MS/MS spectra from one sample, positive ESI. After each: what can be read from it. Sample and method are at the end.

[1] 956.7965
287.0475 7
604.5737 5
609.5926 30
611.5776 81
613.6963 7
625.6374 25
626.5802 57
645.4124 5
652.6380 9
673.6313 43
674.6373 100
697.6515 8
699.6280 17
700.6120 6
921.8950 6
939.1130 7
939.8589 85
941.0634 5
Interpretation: Tentative composition C63H106NO5+. A better scan would help confirm this. Estimated probability 0.72. Retention 4050 s.
Peaks: m/z 699.6280 C49H81NO+•; m/z 674.6373 C44H84NO3+; m/z 673.6313 C44H83NO3+•; m/z 609.5926 C43H77O+

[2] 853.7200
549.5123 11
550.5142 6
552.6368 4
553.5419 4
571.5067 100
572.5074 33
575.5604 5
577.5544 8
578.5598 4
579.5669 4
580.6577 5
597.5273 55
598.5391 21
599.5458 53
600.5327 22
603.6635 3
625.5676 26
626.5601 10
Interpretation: Ion formula C53H98NaO6+; adduct and structure open. A better scan would help confirm this. Retention 4060 s.

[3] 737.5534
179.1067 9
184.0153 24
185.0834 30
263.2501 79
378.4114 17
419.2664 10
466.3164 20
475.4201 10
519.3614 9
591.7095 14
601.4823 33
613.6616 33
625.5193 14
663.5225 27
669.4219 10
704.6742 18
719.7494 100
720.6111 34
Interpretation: Tentative composition C42H78N2O6P+. A better scan would help confirm this. Retention 4063 s.

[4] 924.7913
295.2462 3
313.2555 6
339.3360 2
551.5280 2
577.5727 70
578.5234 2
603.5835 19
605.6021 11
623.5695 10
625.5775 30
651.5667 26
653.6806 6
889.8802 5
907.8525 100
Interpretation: Tentative composition C59H106NO6+. Retention 4066 s.

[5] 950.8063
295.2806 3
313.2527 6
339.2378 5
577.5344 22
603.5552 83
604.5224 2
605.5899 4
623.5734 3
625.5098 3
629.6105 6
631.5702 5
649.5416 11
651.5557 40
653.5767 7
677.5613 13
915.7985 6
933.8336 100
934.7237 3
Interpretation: Ion formula C61H108NO6+; adduct and structure open. A better scan would help confirm this. Retention 4069 s.

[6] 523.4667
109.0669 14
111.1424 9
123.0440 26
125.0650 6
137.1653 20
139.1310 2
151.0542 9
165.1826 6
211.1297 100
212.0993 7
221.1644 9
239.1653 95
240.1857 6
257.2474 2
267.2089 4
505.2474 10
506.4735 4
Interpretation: Ion formula C33H63O4+; adduct and structure open. A better scan would help confirm this. Retention 4071 s.

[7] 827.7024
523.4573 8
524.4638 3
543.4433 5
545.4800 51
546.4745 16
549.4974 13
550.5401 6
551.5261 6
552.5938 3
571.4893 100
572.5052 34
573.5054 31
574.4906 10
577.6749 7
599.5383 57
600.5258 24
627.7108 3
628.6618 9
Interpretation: C51H96NaO6+; most likely C51H96O6 as [M+Na]+. No structure assigned. A better scan would help confirm this. Estimated probability 0.92. Retention 4073 s.
Peaks: m/z 573.5054 C34H69O6+; m/z 571.4893 C34H67O6+; m/z 549.4974 C37H66NaO+

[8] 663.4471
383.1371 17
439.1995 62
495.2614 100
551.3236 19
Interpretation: Likely Tris(2,4-di-tert-butylphenyl)phosphate, CC(C)(C)c1ccc(OP(=O)(Oc2ccc(C(C)(C)C)cc2C(C)(C)C)Oc2ccc(C(C)(C)C)cc2C(C)(C)C)c(C(C)(C)C)c1 or a close isomer (C42H63O4P, [M+H]+). Estimated probability 0.83. Retention 4076 s.
Possible structures for C42H63O4P [M+H]+ (probability): 43% Tris(2,4-di-tert-butylphenyl)phosphate, CC(C)(C)c1ccc(OP(=O)(Oc2ccc(C(C)(C)C)cc2C(C)(C)C)Oc2ccc(C(C)(C)C)cc2C(C)(C)C)c(C(C)(C)C)c1; 3% tris(3,5-ditert-butylphenyl) phosphate, CC(C)(C)c1cc(OP(=O)(Oc2cc(C(C)(C)C)cc(C(C)(C)C)c2)Oc2cc(C(C)(C)C)cc(C(C)(C)C)c2)cc(C(C)(C)C)c1; 54% not listed
Peaks: m/z 551.3236 C34H48O4P+ (loss of C8H16); m/z 495.2614 C30H40O4P+ (loss of C12H24); m/z 439.1995 C26H32O4P+; m/z 383.1371 C22H24O4P+

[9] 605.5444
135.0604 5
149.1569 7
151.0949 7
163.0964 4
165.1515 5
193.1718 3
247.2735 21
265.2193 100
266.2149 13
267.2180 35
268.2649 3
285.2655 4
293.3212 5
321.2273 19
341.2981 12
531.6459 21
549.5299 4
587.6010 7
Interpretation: Ion formula C39H73O4+; adduct and structure open. A better scan would help confirm this. Retention 4080 s.

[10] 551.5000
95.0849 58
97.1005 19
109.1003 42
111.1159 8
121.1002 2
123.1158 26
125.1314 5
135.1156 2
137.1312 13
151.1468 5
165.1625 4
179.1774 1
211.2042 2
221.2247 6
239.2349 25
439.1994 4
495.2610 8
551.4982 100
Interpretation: Ion formula C35H67O4+; adduct and structure open. Class: Glycerolipids. Estimated probability 1.00. Retention 4080 s.
Peaks: m/z 551.4982 C35H67O4+ (precursor); m/z 239.2349 C16H31O+; m/z 221.2247 C16H29+; m/z 165.1625 C12H21+; m/z 151.1468 C11H19+; m/z 137.1312 C10H17+; m/z 125.1314 C9H17+; m/z 123.1158 C9H15+; m/z 111.1159 C8H15+; m/z 109.1003 C8H13+; m/z 97.1005 C7H13+; m/z 95.0849 C7H11+

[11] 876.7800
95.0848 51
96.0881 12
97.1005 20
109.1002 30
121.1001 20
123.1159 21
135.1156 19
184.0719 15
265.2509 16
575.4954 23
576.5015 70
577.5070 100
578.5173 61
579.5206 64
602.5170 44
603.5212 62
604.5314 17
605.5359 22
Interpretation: By mass alone: 135.1156 C10H15+, 123.1159 C9H15+, 121.1001 C9H13+, 109.1002 C8H13+, 97.1005 C7H13+, 95.0848 C7H11+. Retention 4083 s.

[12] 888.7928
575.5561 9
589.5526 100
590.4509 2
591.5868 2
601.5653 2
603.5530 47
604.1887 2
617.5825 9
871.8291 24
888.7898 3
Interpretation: Tentative composition C56H106NO6+. Estimated probability 0.51. Retention 4085 s.
Peaks: m/z 888.7898 C56H106NO6+ (precursor); m/z 617.5825 C41H77O3+; m/z 589.5526 C39H73O3+

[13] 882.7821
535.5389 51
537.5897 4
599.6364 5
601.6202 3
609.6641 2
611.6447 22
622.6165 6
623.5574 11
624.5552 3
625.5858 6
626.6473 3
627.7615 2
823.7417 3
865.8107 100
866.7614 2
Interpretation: Tentative composition C57H104NO5+. A better scan would help confirm this. Much of the strong signal is not assigned to this ion. Retention 4090 s.

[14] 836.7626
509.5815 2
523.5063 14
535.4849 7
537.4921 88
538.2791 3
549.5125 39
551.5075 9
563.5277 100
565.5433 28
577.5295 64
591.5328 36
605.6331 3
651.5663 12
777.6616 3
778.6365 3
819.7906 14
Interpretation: Tentative composition C52H102NO6+. A better scan would help confirm this. Retention 4091 s.

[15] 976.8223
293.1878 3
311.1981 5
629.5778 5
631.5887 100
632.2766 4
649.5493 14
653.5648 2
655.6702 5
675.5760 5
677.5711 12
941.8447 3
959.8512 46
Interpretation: Ion formula C63H110NO6+; adduct and structure open. A better scan would help confirm this. Retention 4092 s.

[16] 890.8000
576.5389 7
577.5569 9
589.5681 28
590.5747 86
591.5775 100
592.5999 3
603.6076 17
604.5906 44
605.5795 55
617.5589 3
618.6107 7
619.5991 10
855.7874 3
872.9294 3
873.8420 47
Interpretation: Tentative composition C56H106NO6+. What was isolated is the M+2 isotope of that ion. Retention 4094 s.

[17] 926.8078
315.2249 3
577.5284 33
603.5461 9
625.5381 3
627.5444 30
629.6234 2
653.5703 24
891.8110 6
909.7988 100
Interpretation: Tentative composition C59H108NO6+. A better scan would help confirm this. Retention 4098 s.

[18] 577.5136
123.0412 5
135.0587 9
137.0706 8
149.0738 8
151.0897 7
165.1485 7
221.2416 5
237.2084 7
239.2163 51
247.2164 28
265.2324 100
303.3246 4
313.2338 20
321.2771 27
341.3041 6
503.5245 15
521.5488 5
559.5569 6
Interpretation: Tentative composition C37H69O4+. Retention 4099 s.

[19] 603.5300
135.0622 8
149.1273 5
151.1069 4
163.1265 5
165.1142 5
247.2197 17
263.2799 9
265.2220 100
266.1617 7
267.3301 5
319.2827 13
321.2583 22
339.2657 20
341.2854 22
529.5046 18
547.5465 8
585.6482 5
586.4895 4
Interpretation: Ion formula C39H71O4+; adduct and structure open. A better scan would help confirm this. Retention 4105 s.

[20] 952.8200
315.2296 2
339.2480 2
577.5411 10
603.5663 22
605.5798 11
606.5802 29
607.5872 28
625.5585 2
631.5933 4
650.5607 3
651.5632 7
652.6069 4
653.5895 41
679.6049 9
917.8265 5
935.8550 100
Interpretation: Tentative composition C61H110NO6+. A better scan would help confirm this. Retention 4107 s.

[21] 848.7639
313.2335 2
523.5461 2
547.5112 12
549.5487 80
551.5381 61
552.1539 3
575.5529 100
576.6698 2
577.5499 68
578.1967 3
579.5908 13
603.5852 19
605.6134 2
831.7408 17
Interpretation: Tentative composition C53H102NO6+. A better scan would help confirm this. Retention 4108 s.

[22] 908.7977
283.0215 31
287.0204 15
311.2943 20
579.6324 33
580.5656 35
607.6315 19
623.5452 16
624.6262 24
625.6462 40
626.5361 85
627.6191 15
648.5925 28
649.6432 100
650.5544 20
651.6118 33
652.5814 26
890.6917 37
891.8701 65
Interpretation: Tentative composition C59H106NO5+. Retention 4109 s.

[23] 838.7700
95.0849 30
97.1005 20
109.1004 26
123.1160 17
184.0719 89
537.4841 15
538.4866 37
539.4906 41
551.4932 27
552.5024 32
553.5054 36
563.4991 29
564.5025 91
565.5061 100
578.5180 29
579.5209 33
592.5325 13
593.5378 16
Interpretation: By mass alone: 123.1160 C9H15+, 109.1004 C8H13+, 97.1005 C7H13+, 95.0849 C7H11+. Retention 4111 s.

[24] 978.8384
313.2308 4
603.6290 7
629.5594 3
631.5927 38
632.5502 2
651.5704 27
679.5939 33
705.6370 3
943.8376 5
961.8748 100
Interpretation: Tentative composition C63H112NO6+. Much of the strong signal is not assigned to this ion. Retention 4119 s.

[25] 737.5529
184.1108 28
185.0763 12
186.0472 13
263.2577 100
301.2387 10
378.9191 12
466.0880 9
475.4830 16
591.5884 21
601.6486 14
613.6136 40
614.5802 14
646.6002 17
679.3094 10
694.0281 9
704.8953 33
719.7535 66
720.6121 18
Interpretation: Tentative composition C42H78N2O6P+. A better scan would help confirm this. Retention 4122 s.

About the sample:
Organism or sample type: Homo sapiens
MS platform: LTQ Orbitrap Velos
Preparation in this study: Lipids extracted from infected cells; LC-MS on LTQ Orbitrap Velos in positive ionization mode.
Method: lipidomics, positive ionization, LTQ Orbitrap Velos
Dose: MOI 5
Strain: 2B4
Treatment: icSARS-CoV infection
Time: 36 h post-infection
Material: cells
Project: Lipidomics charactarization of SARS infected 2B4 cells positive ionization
